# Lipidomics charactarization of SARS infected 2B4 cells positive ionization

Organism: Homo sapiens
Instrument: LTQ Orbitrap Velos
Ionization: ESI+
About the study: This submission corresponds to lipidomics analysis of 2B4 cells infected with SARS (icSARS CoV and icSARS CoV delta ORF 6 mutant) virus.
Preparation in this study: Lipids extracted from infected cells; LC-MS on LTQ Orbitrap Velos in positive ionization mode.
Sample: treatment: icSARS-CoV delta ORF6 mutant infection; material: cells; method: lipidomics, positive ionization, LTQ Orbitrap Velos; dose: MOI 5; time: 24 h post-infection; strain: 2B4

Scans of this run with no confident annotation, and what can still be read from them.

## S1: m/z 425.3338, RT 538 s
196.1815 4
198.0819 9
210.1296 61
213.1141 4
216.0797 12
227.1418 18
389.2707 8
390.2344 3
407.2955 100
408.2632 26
Ion formula probably C24H45N2O4+. This scan alone may not settle the call. Much of the strong signal is not assigned to this ion.

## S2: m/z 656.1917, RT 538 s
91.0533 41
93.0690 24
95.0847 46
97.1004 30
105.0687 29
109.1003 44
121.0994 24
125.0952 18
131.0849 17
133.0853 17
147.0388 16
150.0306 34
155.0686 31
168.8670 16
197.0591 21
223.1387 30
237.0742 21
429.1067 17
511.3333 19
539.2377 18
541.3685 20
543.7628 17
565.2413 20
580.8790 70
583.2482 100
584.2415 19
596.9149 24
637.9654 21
Ion formula probably C32H34NO14+. This scan alone may not settle the call. Estimated probability 0.88.
Peaks: 91.0533 = C7H7+; 93.0690 = C7H9+; 95.0847 = C7H11+; 97.1004 = C7H13+; 105.0687 = C8H9+; 109.1003 = C8H13+; 121.0994 = C9H13+; 125.0952 = C8H13O+; 131.0849 = C10H11+; 133.0853 = C6H13O3+; 150.0306 = C8H6O3+•; 155.0686 = C8H11O3+; 197.0591 = C13H9O2+; 237.0742 = C12H13O5+; 429.1067 = C14H23NO14+•

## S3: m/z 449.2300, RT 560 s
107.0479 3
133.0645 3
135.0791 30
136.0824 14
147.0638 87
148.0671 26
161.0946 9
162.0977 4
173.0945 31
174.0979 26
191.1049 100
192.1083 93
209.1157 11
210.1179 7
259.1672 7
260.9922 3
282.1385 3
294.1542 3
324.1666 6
By mass alone: 147.0638 C6H11O4+, 135.0791 C9H11O+.

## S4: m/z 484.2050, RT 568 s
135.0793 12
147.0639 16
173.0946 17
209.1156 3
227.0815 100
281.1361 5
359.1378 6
Tentatively CC1CC(=O)NN=C1c1ccc(NCC(C)(C)NCC(O)COc2cc(Cl)ccc2C#N)cc1 (C25H30ClN5O3, [M+H]+). This scan alone may not settle the call. Estimated probability 0.57.
Peaks: 135.0793 = C9H11O+; 173.0946 = C12H13O+; 227.0815 = C12H16ClO2+; 281.1361 = C10H22ClN4O3+; 359.1378 = C21H24ClO3+ (loss of C4H7N5)
Candidates for C25H30ClN5O3 [M+H]+, with the chance of each: CC1CC(=O)NN=C1c1ccc(NCC(C)(C)NCC(O)COc2cc(Cl)ccc2C#N)cc1: 0.57; not listed: 0.43

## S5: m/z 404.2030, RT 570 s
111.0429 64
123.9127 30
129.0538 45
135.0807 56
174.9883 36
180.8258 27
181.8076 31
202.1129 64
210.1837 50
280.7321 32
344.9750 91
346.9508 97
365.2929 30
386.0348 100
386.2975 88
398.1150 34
Ion formula probably C22H30NO6+. This scan alone may not settle the call.

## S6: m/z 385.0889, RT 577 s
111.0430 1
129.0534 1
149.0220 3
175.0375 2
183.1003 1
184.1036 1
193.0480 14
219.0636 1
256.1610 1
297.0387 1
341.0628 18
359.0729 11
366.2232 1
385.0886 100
Ion formula probably C20H17O8+. Estimated probability 0.87.
Peaks: 111.0430 = C6H7O2+; 129.0534 = C6H9O3+; 149.0220 = C8H5O3+; 175.0375 = C10H7O3+; 193.0480 = C10H9O4+ (loss of C10H8O4); 219.0636 = C12H11O4+ (loss of C8H6O4); 341.0628 = C18H13O7+ (loss of C2H4O); 359.0729 = C18H15O8+ (loss of C2H2); 385.0886 = C20H17O8+ precursor

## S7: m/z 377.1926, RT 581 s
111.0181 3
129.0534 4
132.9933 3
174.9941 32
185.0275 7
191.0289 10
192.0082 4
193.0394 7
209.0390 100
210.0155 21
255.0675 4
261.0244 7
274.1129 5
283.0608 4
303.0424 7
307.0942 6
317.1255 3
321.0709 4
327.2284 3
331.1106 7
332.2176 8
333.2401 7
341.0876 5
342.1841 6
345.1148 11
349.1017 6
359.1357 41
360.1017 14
Ion formula probably C21H29O6+. This scan alone may not settle the call. Much of the strong signal is not assigned to this ion.

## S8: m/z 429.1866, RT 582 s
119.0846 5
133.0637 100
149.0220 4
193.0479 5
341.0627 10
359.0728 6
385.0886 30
C24H29O7+; most likely C24H28O7 as [M+H]+. No structure assigned. Estimated probability 0.71.
Peaks: 119.0846 = C9H11+; 133.0637 = C9H9O+; 193.0479 = C10H9O4+

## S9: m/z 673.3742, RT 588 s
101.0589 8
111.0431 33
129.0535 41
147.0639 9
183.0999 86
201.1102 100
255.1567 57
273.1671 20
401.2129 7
C34H57O13+; most likely C34H56O13 as [M+H]+. No structure assigned. Estimated probability 0.81.
Peaks: 101.0589 = C5H9O2+; 111.0431 = C6H7O2+; 129.0535 = C6H9O3+; 147.0639 = C6H11O4+; 183.0999 = C10H15O3+; 201.1102 = C10H17O4+; 255.1567 = C14H23O4+; 273.1671 = C14H25O5+; 401.2129 = C20H33O8+

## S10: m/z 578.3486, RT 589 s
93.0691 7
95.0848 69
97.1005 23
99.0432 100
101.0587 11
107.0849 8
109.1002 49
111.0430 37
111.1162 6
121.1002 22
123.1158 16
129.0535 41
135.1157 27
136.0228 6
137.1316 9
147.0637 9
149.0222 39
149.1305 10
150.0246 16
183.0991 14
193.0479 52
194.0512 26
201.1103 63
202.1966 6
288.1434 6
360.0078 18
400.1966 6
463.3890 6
By mass alone: 147.0637 C6H11O4+, 137.1316 C10H17+, 135.1157 C10H15+, 129.0535 C6H9O3+, 123.1158 C9H15+, 121.1002 C9H13+, 111.1162 C8H15+, 111.0430 C6H7O2+, 109.1002 C8H13+, 107.0849 C8H11+, 101.0587 C5H9O2+, 99.0432 C5H7O2+, 97.1005 C7H13+, 95.0848 C7H11+, 93.0691 C7H9+.

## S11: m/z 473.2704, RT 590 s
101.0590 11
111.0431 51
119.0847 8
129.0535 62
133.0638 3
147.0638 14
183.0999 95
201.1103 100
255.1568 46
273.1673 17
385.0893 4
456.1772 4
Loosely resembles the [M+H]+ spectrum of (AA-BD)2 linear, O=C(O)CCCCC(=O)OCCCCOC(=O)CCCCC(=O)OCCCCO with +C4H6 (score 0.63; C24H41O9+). Candidate ion formulas, none certain: C24H41O9+ 0.84. Assuming C24H41O9+: fragment formulas: 273.1673 C14H25O5+, 255.1568 C14H23O4+, 201.1103 C10H17O4+, 183.0999 C10H15O3+, 147.0638 C6H11O4+, 129.0535 C6H9O3+, 119.0847 C9H11+, 111.0431 C6H7O2+, 101.0590 C5H9O2+.

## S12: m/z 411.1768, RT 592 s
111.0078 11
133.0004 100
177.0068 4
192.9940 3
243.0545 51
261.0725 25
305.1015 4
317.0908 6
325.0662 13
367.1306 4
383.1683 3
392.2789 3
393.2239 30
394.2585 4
Ion formula probably C24H27O6+. This scan alone may not settle the call. Much of the strong signal is not assigned to this ion.

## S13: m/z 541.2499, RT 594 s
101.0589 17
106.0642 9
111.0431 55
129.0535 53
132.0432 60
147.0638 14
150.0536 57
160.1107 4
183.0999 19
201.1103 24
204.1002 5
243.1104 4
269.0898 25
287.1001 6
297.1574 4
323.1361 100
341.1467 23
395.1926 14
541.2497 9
Ion formula probably C29H37N2O8+. This ion alone may not settle the call. Estimated probability 0.79.
Peaks: 101.0589 = C5H9O2+; 106.0642 = C7H8N+; 111.0431 = C6H7O2+; 129.0535 = C6H9O3+; 132.0432 = C8H6NO+; 147.0638 = C6H11O4+; 150.0536 = C8H8NO2+; 160.1107 = C11H14N+; 183.0999 = C10H15O3+; 201.1103 = C10H17O4+; 204.1002 = C12H14NO2+; 269.0898 = C15H13N2O3+; 287.1001 = C15H15N2O4+; 323.1361 = C19H19N2O3+; 341.1467 = C19H21N2O4+; 395.1926 = C23H27N2O4+ (loss of C6H10O4); 541.2497 = C29H37N2O8+ precursor

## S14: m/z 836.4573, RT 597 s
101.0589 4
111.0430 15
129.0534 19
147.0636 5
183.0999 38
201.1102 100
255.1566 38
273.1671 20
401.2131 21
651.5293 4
C40H70NO17+; most likely C40H66O17 as [M+NH4]+. No structure assigned. Estimated probability 0.79.
Peaks: 111.0430 = C6H7O2+; 129.0534 = C6H9O3+; 147.0636 = C6H11O4+; 183.0999 = C10H15O3+; 201.1102 = C10H17O4+; 255.1566 = C14H23O4+; 273.1671 = C14H25O5+; 401.2131 = C20H33O8+
Candidates for C40H66O17 [M+NH4]+, with the chance of each: O=C(O)CCCCC(=O)OCCCCOC(=O)CCCCC(=O)OCCCCOC(=O)CCCCC(=O)OCCCCOC(=O)CCCCC(=O)OCCCCO (in silico): 0.20; not listed: 0.80

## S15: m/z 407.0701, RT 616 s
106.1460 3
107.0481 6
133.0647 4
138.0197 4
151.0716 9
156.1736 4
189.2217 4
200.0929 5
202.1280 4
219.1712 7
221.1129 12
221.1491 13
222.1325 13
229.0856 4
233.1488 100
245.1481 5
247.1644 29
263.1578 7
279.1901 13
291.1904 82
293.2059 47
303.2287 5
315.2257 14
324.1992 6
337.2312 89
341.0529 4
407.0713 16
Ion formula probably C20H16NaO8+. This ion alone may not settle the call. Much of the strong signal is not assigned to this ion.

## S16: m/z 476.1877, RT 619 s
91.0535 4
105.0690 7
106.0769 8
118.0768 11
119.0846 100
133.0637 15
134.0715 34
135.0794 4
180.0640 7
Ion formula probably C24H30NO9+. This scan alone may not settle the call. Estimated probability 0.78.
Peaks: 105.0690 = C8H9+; 118.0768 = C9H10+•; 119.0846 = C9H11+; 133.0637 = C9H9O+; 134.0715 = C9H10O+•; 180.0640 = C9H10NO3+

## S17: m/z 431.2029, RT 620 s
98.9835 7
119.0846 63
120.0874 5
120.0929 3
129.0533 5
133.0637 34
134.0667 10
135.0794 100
Ion formula C24H31O7+; adduct and structure open. This scan alone may not settle the call. Estimated probability 0.96.
Peaks: 119.0846 = C9H11+; 129.0533 = C6H9O3+; 133.0637 = C9H9O+; 135.0794 = C9H11O+

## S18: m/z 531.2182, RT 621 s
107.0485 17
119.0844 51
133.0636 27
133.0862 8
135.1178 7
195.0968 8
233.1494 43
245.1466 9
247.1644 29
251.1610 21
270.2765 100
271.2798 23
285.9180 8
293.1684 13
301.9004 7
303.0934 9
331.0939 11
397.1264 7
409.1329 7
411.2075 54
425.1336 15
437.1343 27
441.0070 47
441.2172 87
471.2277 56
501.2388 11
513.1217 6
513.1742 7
By mass alone: 119.0844 C9H11+, 107.0485 C7H7O+.

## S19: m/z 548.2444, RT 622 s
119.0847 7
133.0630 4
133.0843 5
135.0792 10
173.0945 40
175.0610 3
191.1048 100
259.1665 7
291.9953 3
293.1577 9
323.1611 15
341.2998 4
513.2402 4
Candidate ion formulas, none certain: C28H38NO10+ 0.70. Assuming C28H38NO10+: peaks explained: 323.1611 C21H23O3+, 293.1577 C13H25O7+, 259.1665 C17H23O2+, 191.1048 C12H15O2+, 173.0945 C12H13O+, 135.0792 C9H11O+, 133.0843 C6H13O3+, 119.0847 C9H11+.
